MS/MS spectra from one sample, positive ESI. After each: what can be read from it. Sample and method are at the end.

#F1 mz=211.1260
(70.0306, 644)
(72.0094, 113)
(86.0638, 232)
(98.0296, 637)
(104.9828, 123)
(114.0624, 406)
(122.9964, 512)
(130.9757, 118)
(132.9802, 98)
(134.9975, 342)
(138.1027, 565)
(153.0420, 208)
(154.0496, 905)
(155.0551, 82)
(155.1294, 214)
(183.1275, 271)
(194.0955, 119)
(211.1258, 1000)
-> Unassigned. tR 589 s.

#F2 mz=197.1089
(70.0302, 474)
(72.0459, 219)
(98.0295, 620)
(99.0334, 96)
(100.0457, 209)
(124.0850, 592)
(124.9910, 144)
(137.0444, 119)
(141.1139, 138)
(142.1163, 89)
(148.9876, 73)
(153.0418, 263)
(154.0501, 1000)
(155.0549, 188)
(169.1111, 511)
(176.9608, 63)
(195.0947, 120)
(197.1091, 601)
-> Likely inorganic or metal-containing ion. This scan alone may not settle the call. (p = 0.75). tR 583 s.

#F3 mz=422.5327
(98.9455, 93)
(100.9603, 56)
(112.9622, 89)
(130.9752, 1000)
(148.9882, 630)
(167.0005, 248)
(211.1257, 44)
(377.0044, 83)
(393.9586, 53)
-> Likely inorganic or metal-containing ion. (p = 0.80). tR 583 s.

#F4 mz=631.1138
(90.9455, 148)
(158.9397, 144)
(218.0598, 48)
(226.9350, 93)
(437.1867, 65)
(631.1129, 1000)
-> Likely inorganic or metal-containing ion. (p = 0.80). tR 494 s.

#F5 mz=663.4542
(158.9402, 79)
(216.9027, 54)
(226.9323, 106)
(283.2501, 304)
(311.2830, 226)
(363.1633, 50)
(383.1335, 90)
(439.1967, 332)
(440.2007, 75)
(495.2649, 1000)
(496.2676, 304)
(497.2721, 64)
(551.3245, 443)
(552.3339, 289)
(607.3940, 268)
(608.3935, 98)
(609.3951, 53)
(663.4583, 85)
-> Composition C42H64O4P+; not identified further. This scan alone may not settle the call. tR 506 s.

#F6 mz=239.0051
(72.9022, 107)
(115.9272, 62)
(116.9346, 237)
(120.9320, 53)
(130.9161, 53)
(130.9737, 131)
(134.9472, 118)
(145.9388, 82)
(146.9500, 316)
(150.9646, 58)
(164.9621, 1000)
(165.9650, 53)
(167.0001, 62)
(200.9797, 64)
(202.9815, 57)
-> Likely inorganic or metal-containing ion. (p = 0.80). tR 595 s.

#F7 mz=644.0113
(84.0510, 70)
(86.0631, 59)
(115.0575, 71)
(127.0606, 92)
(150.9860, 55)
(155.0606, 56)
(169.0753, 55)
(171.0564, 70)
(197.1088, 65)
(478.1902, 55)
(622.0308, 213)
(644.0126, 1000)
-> Likely inorganic or metal-containing ion. This scan alone may not settle the call. (p = 0.78). tR 575 s.

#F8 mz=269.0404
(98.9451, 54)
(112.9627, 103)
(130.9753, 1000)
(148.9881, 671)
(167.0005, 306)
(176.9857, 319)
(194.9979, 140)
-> Likely inorganic or metal-containing ion. (p = 0.80). tR 577 s.

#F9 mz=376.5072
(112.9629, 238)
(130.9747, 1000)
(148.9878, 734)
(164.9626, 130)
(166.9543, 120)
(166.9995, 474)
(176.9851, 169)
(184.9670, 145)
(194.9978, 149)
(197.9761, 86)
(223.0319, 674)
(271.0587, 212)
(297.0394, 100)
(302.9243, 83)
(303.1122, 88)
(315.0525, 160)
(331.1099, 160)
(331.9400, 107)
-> Likely inorganic or metal-containing ion. This scan alone may not settle the call. (p = 0.78). tR 578 s.

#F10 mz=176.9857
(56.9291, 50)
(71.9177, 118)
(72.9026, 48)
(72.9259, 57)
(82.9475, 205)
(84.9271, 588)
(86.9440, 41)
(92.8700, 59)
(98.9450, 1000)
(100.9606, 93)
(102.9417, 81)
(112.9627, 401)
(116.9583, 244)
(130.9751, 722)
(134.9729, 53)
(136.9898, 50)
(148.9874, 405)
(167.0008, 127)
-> Likely inorganic or metal-containing ion. (p = 0.80). tR 573 s.

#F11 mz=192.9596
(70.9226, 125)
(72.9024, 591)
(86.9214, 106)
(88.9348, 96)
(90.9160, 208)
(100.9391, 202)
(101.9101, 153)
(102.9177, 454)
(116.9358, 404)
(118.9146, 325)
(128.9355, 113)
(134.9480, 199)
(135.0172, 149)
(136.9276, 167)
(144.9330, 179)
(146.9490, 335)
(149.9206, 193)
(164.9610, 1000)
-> Likely inorganic or metal-containing ion. (p = 0.80). tR 568 s.

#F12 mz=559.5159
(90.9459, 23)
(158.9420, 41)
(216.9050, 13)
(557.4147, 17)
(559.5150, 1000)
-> Likely inorganic or metal-containing ion. (p = 0.80). tR 518 s.

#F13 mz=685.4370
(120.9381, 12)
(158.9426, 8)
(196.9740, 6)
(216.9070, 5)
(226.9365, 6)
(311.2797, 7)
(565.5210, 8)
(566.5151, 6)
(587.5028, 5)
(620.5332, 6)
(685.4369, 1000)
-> Composition C42H63NaO4P+; not identified further. This ion alone may not settle the call. tR 501 s.

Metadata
Acquired on: impact HD
Study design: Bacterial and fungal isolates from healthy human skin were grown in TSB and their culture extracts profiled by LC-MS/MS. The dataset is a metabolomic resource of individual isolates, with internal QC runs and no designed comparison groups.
Sample: run type: pooled QC
Study: Human Skin Microbiome Isolates
MassIVE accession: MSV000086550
